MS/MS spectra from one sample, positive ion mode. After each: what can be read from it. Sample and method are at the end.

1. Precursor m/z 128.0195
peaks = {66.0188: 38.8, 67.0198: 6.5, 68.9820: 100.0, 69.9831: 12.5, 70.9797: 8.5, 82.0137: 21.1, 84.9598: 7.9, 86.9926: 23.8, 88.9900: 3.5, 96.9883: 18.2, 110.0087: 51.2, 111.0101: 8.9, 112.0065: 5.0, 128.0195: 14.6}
Likely magnesium adduct ion: MgC3H6NO3+. Confidence 0.56. Retention time: 1.1 min.

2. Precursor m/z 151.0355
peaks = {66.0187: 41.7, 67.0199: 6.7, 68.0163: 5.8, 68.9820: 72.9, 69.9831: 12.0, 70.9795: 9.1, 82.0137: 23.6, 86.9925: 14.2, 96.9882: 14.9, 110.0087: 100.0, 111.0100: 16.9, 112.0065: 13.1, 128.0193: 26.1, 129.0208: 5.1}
Likely magnesium adduct ion: MgC5H7N2O2+. Confidence 0.53. Retention time: 1.1 min.

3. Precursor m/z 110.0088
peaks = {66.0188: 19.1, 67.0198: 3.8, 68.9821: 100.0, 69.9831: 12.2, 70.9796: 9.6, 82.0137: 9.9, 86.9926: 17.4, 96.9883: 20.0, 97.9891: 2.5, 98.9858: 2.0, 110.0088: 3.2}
Likely magnesium adduct ion: MgC3H4NO2+. Confidence 0.73. Retention time: 1.1 min.

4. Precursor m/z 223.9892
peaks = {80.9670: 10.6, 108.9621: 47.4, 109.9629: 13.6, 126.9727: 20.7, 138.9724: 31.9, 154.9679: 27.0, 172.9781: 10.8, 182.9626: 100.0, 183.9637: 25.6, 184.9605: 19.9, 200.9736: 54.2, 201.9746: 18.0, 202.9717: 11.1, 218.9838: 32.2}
Reads as inorganic or metal-containing ion. Confidence 0.80. Retention time: 1.1 min.

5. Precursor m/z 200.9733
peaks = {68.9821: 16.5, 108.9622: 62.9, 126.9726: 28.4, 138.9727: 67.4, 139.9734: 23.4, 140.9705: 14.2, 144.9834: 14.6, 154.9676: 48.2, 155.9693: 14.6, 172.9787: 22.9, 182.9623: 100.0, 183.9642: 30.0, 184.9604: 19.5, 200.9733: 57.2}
Reads as inorganic or metal-containing ion. Confidence 0.80. Retention time: 1.1 min.

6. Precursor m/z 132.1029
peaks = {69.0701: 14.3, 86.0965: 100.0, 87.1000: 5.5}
[M+H]+ of C6H13NO2; probably Isoleucine, CCC(C)C(N)C(=O)O or a near isomer. Likely class: Carboxylic acids and derivatives. Confidence 0.83. Retention time: 1.8 min.
Chance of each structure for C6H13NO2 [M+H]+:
Isoleucine, CCC(C)C(N)C(=O)O, p=83%
something else, p=17%
Fragment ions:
69.0701 C5H9+ (loss of CH5NO2)
86.0965 C5H12N+ (loss of CH2O2)

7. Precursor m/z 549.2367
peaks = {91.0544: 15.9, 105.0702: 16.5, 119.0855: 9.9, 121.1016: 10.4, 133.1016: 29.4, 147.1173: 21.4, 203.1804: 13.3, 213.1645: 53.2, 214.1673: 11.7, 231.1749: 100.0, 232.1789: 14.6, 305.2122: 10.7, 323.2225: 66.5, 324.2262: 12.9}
Tentatively the lipid SQMG 16:4 (C25H40O11S, [M+H]+). Confidence 0.68. Retention time: 12.9 min.
Fragment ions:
91.0544 C7H7+
105.0702 C8H9+
119.0855 C9H11+
121.1016 C9H13+
133.1016 C10H13+
147.1173 C11H15+
203.1804 C15H23+
213.1645 C16H21+
231.1749 C16H23O+
305.2122 C19H29O3+
323.2225 C19H31O4+

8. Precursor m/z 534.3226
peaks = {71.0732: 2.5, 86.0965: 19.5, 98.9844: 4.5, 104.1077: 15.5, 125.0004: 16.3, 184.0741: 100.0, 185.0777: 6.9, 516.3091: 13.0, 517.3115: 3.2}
Probably PC 18:2, C26H48NO8P, as [M+H]+. Confidence 0.71. Retention time: 13.1 min.
Fragment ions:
86.0965 C5H12N+
98.9844 H4O4P+
104.1077 C5H14NO+
125.0004 C2H6O4P+
184.0741 C5H15NO4P+
516.3091 C26H47NO7P+ (loss of H2O)

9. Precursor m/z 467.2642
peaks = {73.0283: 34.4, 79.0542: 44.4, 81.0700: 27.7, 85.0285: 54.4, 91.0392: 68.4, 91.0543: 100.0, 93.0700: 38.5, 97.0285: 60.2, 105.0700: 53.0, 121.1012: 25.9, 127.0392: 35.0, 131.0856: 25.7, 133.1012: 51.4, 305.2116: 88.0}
Probably MGMG 16:4, C25H40O9, as [M+H-H2O]+. Confidence 0.79. Retention time: 13.4 min.
Fragment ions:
73.0283 C3H5O2+
79.0542 C6H7+
81.0700 C6H9+
85.0285 C4H5O2+
91.0392 C3H7O3+
91.0543 C7H7+
93.0700 C7H9+
97.0285 C5H5O2+
105.0700 C8H9+
121.1012 C9H13+
127.0392 C6H7O3+
131.0856 C10H11+
133.1012 C10H13+
305.2116 C19H29O3+ (loss of C6H10O5)

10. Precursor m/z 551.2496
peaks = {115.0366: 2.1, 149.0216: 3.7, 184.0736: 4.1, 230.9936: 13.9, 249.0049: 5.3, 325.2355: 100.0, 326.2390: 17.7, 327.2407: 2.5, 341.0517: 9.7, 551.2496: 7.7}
Probably SQMG 14:0, C23H44O11S, as [M+Na]+. Confidence 0.79. Retention time: 14.3 min.
Fragment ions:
249.0049 C6H10NaO7S+
325.2355 C17H34NaO4+
341.0517 C9H18NaO10S+
551.2496 precursor

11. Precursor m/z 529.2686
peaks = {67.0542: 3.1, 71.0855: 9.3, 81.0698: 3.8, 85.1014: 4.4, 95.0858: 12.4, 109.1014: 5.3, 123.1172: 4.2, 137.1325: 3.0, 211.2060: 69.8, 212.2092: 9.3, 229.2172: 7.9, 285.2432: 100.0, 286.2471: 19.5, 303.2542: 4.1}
Probably SQMG 14:0, C23H44O11S, as [M+H]+. Confidence 0.81. Retention time: 14.3 min.
Fragment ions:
71.0855 C5H11+
85.1014 C6H13+
95.0858 C7H11+
109.1014 C8H13+
123.1172 C9H15+
211.2060 C14H27O+
229.2172 C14H29O2+
285.2432 C17H33O3+
303.2542 C17H35O4+

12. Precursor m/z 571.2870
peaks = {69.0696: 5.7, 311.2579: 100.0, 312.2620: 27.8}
Best ion formula, uncertain: C25H48O12P+. Confidence 0.68. Retention time: 14.6 min.
Fragment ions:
69.0696 C5H9+
311.2579 C19H35O3+

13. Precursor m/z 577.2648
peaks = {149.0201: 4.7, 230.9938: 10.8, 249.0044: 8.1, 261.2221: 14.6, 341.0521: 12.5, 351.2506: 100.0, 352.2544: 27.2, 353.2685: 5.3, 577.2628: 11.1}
Tentatively the lipid SQMG 16:1 (C25H46O11S, [M+Na]+). Confidence 0.56. Retention time: 14.7 min.
Fragment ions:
261.2221 C18H29O+
341.0521 C9H18NaO10S+
351.2506 C19H36NaO4+
577.2628 precursor

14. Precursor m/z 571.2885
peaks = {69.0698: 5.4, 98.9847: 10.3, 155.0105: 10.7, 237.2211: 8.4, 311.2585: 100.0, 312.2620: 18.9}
Tentatively the lipid LPI 16:1 (C25H47O12P, [M+H]+). Confidence 0.62. Retention time: 15.0 min.
Fragment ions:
69.0698 C5H9+
98.9847 H4O4P+
155.0105 C3H8O5P+
237.2211 C16H29O+
311.2585 C19H35O3+

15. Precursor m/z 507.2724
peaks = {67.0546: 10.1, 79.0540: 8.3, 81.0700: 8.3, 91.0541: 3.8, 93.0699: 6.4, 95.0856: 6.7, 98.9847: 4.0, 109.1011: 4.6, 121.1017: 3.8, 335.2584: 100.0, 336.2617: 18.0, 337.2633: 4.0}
Tentatively the lipid LPG 18:3 (C24H43O9P, [M+H]+). Confidence 0.62. Retention time: 15.4 min.
Fragment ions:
67.0546 C5H7+
79.0540 C6H7+
81.0700 C6H9+
93.0699 C7H9+
95.0856 C7H11+
109.1011 C8H13+
335.2584 C21H35O3+ (loss of C3H9O6P)

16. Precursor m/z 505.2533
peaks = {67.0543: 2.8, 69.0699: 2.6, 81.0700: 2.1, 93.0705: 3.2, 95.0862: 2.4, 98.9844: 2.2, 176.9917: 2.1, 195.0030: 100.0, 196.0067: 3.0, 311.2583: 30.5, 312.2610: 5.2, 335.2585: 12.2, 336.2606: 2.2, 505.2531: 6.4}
Tentatively the lipid LPG 16:1 (C22H43O9P, [M+Na]+). Confidence 0.58. Retention time: 15.7 min.
Fragment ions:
195.0030 C3H9NaO6P+
311.2583 C19H35O3+ (loss of C3H8NaO6P)
335.2585 C21H35O3+ (loss of CH8NaO6P)
505.2531 precursor

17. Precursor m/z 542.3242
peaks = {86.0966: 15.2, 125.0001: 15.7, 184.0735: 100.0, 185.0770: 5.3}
Probably LPC 20:5, C28H48NO7P, as [M+H]+. Confidence 0.84. Retention time: 16.2 min.
Fragment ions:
86.0966 C5H12N+
125.0001 C2H6O4P+
184.0735 C5H15NO4P+

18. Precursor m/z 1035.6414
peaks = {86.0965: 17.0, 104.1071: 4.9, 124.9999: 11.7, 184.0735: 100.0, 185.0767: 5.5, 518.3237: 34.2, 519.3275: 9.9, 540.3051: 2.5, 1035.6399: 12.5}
Probably LPC 18:3, C26H48NO7P, as [2M+H]+. This ion alone may not settle the call. Confidence 0.71. Retention time: 16.4 min.
Fragment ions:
86.0965 C5H12N+
104.1071 C5H14NO+
124.9999 C2H6O4P+
184.0735 C5H15NO4P+
518.3237 C26H49NO7P+
1035.6399 precursor

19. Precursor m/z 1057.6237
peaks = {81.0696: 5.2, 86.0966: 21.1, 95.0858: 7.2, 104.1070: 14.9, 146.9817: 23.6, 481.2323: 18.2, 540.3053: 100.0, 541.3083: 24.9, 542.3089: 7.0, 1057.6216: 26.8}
Best ion formula, uncertain: C52H96N2NaO14P2+. Some main peaks are unassigned, so the spectrum may be mixed. Retention time: 16.4 min.

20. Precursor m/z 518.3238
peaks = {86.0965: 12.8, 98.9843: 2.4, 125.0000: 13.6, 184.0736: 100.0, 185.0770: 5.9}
Ion C26H49NO7P+, likely [M+H]+ of C26H48NO7P; structure open. Likely class: Glycerophospholipids. Confidence 0.77. Retention time: 16.4 min.
Fragment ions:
86.0965 C5H12N+
125.0000 C2H6O4P+
184.0736 C5H15NO4P+

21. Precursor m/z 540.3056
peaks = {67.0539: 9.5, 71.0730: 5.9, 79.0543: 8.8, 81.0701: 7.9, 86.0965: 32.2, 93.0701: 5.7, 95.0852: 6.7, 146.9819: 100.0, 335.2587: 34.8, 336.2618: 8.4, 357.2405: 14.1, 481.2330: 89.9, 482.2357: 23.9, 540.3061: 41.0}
Tentatively the lipid LPC 18:3 (C26H48NO7P, [M+Na]+). Confidence 0.63. Retention time: 16.4 min.
Fragment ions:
67.0539 C5H7+
79.0543 C6H7+
81.0701 C6H9+
86.0965 C5H12N+
93.0701 C7H9+
95.0852 C7H11+
146.9819 C2H5NaO4P+
335.2587 C21H35O3+
481.2330 C23H39NaO7P+ (loss of C3H9N)
540.3061 precursor

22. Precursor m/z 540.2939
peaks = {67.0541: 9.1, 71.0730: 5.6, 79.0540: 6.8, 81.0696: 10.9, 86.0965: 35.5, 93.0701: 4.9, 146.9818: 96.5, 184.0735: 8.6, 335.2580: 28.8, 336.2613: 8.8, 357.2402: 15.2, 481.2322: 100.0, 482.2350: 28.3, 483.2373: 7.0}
Fragments with one fitting formula: 86.0965 C5H12N+, 81.0696 C6H9+, 79.0540 C6H7+, 67.0541 C5H7+. No formula scored well. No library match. Retention time: 16.5 min.

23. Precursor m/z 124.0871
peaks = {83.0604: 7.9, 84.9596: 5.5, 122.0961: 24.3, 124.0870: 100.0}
Best ion formula, uncertain: C6H10N3+. Retention time: 16.5 min.

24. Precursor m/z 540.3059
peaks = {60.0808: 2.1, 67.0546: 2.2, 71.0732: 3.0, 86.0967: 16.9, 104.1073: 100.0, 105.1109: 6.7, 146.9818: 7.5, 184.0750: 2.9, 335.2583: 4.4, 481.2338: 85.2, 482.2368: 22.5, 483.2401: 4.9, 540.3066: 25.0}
Ion C26H48NNaO7P+, likely [M+Na]+ of C26H48NO7P; structure open. Likely class: Glycerophospholipids. Confidence 0.99. Retention time: 16.9 min.
Fragment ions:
86.0967 C5H12N+
104.1073 C5H14NO+
146.9818 C2H5NaO4P+
335.2583 C21H35O3+
481.2338 C23H39NaO7P+ (loss of C3H9N)
540.3066 precursor

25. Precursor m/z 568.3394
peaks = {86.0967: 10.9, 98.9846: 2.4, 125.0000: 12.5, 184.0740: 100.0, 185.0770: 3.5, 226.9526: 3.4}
Probably LPC 22:6, C30H50NO7P, as [M+H]+. Confidence 0.83. Retention time: 17.4 min.
Fragment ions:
86.0967 C5H12N+
125.0000 C2H6O4P+
184.0740 C5H15NO4P+

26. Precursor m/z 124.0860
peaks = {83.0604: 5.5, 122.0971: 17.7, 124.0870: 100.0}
Best ion formula, uncertain: C6H10N3+. Retention time: 17.4 min.

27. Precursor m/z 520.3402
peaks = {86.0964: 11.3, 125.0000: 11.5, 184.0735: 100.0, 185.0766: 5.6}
Probably LPC 18:2, C26H50NO7P, as [M+H]+. Confidence 0.84. Retention time: 18.0 min.
Fragment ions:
86.0964 C5H12N+
125.0000 C2H6O4P+
184.0735 C5H15NO4P+

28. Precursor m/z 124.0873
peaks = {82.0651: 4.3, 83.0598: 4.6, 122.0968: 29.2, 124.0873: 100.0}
Best ion formula, uncertain: C6H10N3+. Retention time: 18.2 min.

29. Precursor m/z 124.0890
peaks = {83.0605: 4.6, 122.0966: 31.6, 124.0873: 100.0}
Best ion formula, uncertain: C6H10N3+. Retention time: 18.5 min.

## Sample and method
Organism or sample type: Pseudo-nitzschia multistriata
Instrument: Bruker Daltonics maXis series
Preparation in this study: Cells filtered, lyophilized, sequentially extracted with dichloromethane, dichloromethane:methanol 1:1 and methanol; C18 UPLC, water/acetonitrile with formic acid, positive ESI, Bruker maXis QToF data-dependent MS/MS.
Medium: artificial sea water
Material: cell pellet endo-metabolites
Data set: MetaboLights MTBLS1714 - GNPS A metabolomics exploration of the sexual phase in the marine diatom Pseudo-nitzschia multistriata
